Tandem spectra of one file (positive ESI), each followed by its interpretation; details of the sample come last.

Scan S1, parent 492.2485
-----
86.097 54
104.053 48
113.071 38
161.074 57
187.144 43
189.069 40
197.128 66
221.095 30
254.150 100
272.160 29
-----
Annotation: By mass alone: 113.071 C5H9N2O+. Formula: undetermined. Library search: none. RT = 141 s

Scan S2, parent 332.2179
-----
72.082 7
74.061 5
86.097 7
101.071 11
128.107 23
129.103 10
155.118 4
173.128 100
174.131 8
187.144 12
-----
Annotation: Ion C15H30N3O5+, likely [M+H]+ of C15H29N3O5; structure open. RT = 142 s.
Fragment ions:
86.097 C5H12N+
101.071 C4H9N2O+
128.107 C7H14NO+
155.118 C8H15N2O+
173.128 C8H17N2O2+
187.144 C9H19N2O2+
Ranked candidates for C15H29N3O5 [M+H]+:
0.19 Thr-Val-Ile, CCC(C)C(NC(=O)C(NC(=O)C(N)C(C)O)C(C)C)C(=O)O
0.17 Thr-Val-Leu, CC(C)CC(NC(=O)C(NC(=O)C(N)C(C)O)C(C)C)C(=O)O
0.64 other

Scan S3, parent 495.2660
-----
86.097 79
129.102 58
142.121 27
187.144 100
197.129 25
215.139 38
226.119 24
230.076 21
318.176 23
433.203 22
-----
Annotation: By mass alone: 86.097 C5H12N+. Formula: undetermined. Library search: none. RT = 144 s

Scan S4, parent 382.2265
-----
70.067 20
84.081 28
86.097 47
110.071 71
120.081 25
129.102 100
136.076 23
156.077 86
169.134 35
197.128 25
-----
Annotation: By mass alone: 169.134 C9H17N2O+, 136.076 C8H10NO+, 110.071 C5H8N3+, 86.097 C5H12N+, 84.081 C5H10N+. Commonly read as 136.076 (tyrosine immonium), 110.071 (histidine immonium), 86.097 (leucine or isoleucine immonium), though other structures fit. Formula: undetermined. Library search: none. RT = 145 s

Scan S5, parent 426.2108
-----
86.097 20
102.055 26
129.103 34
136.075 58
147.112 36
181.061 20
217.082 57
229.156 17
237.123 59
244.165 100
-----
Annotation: By mass alone: 147.112 C6H15N2O2+, 102.055 C4H8NO2+. Formula: undetermined. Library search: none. RT = 147 s

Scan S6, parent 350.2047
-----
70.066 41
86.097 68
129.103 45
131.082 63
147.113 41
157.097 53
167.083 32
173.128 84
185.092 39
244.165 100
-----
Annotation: Tentative composition C16H29N3NaO4+. Another ion of the same compound would help confirm this. RT = 147 s.
Fragment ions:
86.097 C5H12N+
131.082 C5H11N2O2+
147.113 C6H15N2O2+
157.097 C7H13N2O2+
173.128 C8H17N2O2+
185.092 C8H13N2O3+
244.165 C11H22N3O3+

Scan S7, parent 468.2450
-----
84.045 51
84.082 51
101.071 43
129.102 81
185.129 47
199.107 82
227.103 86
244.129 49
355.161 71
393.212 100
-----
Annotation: Mass differences fit C2H5NO2 to 393.212. By mass alone: 101.071 C4H9N2O+. Formula: undetermined. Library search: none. RT = 148 s

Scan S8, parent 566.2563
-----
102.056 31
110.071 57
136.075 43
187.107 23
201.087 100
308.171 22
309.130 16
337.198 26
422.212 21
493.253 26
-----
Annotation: Tentative composition C24H36N7O9+. RT = 148 s.
Fragment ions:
102.056 C4H8NO2+
110.071 C5H8N3+
136.075 C8H10NO+
187.107 C8H15N2O3+
201.087 C8H13N2O4+
493.253 C23H35N5O7+•

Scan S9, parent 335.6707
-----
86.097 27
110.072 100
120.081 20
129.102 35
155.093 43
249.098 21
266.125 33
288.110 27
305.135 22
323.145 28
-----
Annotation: Formula: undetermined. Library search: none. RT = 149 s

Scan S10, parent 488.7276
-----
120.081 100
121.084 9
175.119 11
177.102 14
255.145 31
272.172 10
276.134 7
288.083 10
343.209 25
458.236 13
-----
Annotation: Formula: undetermined. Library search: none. RT = 150 s

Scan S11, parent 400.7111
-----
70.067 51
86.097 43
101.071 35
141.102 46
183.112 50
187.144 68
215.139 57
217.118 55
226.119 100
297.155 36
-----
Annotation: By mass alone: 101.071 C4H9N2O+. Formula: undetermined. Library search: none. RT = 151 s

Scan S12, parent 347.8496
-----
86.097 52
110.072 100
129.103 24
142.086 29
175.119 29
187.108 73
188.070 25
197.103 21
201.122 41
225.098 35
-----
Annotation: By mass alone: 142.086 C7H12NO2+, 86.097 C5H12N+. Commonly read as 86.097 (leucine or isoleucine immonium), though other structures fit. Formula: undetermined. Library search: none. RT = 152 s

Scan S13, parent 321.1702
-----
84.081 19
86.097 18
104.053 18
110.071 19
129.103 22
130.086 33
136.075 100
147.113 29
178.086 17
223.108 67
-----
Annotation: By mass alone: 147.113 C6H15N2O2+, 86.097 C5H12N+, 84.081 C5H10N+. Commonly read as 86.097 (leucine or isoleucine immonium), 84.081 (lysine or pipecolate immonium), though other structures fit. Formula: undetermined. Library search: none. RT = 153 s

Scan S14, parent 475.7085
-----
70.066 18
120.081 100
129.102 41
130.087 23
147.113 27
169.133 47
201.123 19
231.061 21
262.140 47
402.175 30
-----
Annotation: By mass alone: 147.113 C6H15N2O2+, 130.087 C6H12NO2+. Formula: undetermined. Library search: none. RT = 153 s

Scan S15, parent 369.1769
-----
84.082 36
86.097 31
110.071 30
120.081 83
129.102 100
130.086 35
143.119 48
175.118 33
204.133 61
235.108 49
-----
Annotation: By mass alone: 143.119 C7H15N2O+, 130.086 C6H12NO2+. Formula: undetermined. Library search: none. RT = 153 s

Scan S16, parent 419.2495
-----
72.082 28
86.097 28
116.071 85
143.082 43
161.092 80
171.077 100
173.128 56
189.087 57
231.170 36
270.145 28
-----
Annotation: [M+H]+ of C18H34N4O7; a weak lead is CC(C)CC(NC(=O)C(NC(=O)C(NC(=O)C(N)CO)C(C)O)C(C)C)C(=O)O or something close to it. RT = 153 s.
Fragment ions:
116.071 C5H10NO2+
143.082 C6H11N2O2+
161.092 C6H13N2O3+
171.077 C7H11N2O3+
173.128 C8H17N2O2+
189.087 C7H13N2O4+
231.170 C11H23N2O3+
270.145 C12H20N3O4+
Ranked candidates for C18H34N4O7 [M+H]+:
0.22 CC(C)CC(NC(=O)C(NC(=O)C(NC(=O)C(N)CO)C(C)O)C(C)C)C(=O)O
0.04 CCC(C)C(NC(=O)C(NC(=O)C(NC(=O)C(N)CO)C(C)O)C(C)C)C(=O)O (in silico)
0.74 other

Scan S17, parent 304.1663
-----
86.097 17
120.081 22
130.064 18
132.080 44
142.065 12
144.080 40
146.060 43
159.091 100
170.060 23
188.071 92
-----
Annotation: [M+H]+ of C16H21N3O3; a weak lead is Val-trp, CC(C)C(N)C(=O)NC(Cc1c[nH]c2ccccc12)C(=O)O or something close to it. RT = 154 s.
Fragment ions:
86.097 C5H12N+
130.064 C9H8N+
132.080 C9H10N+
142.065 C10H8N+
144.080 C10H10N+
146.060 C9H8NO+
159.091 C10H11N2+
170.060 C11H8NO+
188.071 C11H10NO2+
Ranked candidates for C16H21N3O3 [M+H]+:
0.60 Val-trp, CC(C)C(N)C(=O)NC(Cc1c[nH]c2ccccc12)C(=O)O
0.07 2-(2-aminopentanoylamino)-3-(1H-indol-3-yl)propanoic acid, CCCC(N)C(=O)NC(Cc1c[nH]c2ccccc12)C(=O)O
0.04 tryptophylvaline, CC(C)C(NC(=O)C(N)Cc1c[nH]c2ccccc12)C(=O)O
0.29 other

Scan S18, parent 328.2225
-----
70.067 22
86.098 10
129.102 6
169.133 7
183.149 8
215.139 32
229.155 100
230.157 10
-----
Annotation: [M+H]+ of C16H29N3O4; a weak lead is CCC(C)C(NC(=O)C1CCCN1C(=O)C(N)C(C)C)C(=O)O or something close to it. RT = 154 s.
Fragment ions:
169.133 C9H17N2O+
183.149 C10H19N2O+
215.139 C10H19N2O3+
229.155 C11H21N2O3+
Ranked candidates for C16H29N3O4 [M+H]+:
0.32 CCC(C)C(NC(=O)C1CCCN1C(=O)C(N)C(C)C)C(=O)O
0.21 Diprotin B, CC(C)CC(NC(=O)C1CCCN1C(=O)C(N)C(C)C)C(=O)O
0.04 Ile-Pro-Val, CCC(C)C(N)C(=O)N1CCCC1C(=O)NC(C(=O)O)C(C)C
0.43 other

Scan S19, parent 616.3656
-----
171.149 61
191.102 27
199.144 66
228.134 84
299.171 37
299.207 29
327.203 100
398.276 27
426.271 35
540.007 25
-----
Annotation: By mass alone: 171.149 C9H19N2O+. Formula: undetermined. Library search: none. RT = 155 s

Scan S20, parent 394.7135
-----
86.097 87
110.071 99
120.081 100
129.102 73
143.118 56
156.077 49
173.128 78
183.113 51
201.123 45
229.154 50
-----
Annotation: By mass alone: 143.118 C7H15N2O+, 110.071 C5H8N3+, 86.097 C5H12N+. Commonly read as 110.071 (histidine immonium), 86.097 (leucine or isoleucine immonium), though other structures fit. Formula: undetermined. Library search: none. RT = 155 s

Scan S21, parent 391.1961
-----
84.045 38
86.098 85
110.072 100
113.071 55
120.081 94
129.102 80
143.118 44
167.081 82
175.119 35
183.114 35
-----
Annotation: By mass alone: 167.081 C8H11N2O2+, 143.118 C7H15N2O+, 113.071 C5H9N2O+. Formula: undetermined. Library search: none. RT = 155 s

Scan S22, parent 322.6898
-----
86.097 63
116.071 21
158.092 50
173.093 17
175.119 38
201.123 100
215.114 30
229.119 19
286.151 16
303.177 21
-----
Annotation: By mass alone: 116.071 C5H10NO2+. Formula: undetermined. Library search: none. RT = 156 s

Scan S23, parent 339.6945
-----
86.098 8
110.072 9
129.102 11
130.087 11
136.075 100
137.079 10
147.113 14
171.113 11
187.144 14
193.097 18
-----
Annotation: By mass alone: 130.087 C6H12NO2+. Formula: undetermined. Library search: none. RT = 157 s

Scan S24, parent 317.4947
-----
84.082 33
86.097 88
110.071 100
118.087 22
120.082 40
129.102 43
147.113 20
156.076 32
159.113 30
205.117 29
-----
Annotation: Formula: undetermined. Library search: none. RT = 157 s

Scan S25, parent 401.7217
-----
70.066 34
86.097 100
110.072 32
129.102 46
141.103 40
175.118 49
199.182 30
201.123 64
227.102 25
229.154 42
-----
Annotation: By mass alone: 141.103 C7H13N2O+, 86.097 C5H12N+. Commonly read as 86.097 (leucine or isoleucine immonium), though other structures fit. Formula: undetermined. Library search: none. RT = 158 s

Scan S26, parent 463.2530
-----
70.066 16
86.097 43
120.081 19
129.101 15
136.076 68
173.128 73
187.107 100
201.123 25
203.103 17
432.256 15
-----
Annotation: By mass alone: 136.076 C8H10NO+, 86.097 C5H12N+. Commonly read as 136.076 (tyrosine immonium), 86.097 (leucine or isoleucine immonium), though other structures fit. Formula: undetermined. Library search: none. RT = 158 s

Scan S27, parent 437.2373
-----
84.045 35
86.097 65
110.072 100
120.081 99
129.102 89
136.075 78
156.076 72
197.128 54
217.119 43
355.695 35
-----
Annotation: By mass alone: 156.076 C6H10N3O2+, 86.097 C5H12N+, 84.045 C4H6NO+. Commonly read as 86.097 (leucine or isoleucine immonium), 84.045 (glutamate or glutamine fragment), though other structures fit. Formula: undetermined. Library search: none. RT = 159 s

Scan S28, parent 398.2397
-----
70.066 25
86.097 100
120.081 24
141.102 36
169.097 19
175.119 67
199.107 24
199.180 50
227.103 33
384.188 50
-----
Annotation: By mass alone: 169.097 C8H13N2O2+, 141.102 C7H13N2O+, 86.097 C5H12N+. Commonly read as 86.097 (leucine or isoleucine immonium), though other structures fit. Formula: undetermined. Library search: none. RT = 159 s

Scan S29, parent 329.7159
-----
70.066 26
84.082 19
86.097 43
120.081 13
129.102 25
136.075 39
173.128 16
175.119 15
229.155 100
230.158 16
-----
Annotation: Formula: undetermined. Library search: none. RT = 159 s

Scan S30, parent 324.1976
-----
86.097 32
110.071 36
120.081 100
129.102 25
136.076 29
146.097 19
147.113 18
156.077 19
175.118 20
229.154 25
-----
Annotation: By mass alone: 146.097 C10H12N+, 136.076 C8H10NO+, 86.097 C5H12N+. Commonly read as 136.076 (tyrosine immonium), 86.097 (leucine or isoleucine immonium), though other structures fit. Formula: undetermined. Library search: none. RT = 160 s

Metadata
Sample origin: Mus musculus
Mass spectrometer: impact
Sample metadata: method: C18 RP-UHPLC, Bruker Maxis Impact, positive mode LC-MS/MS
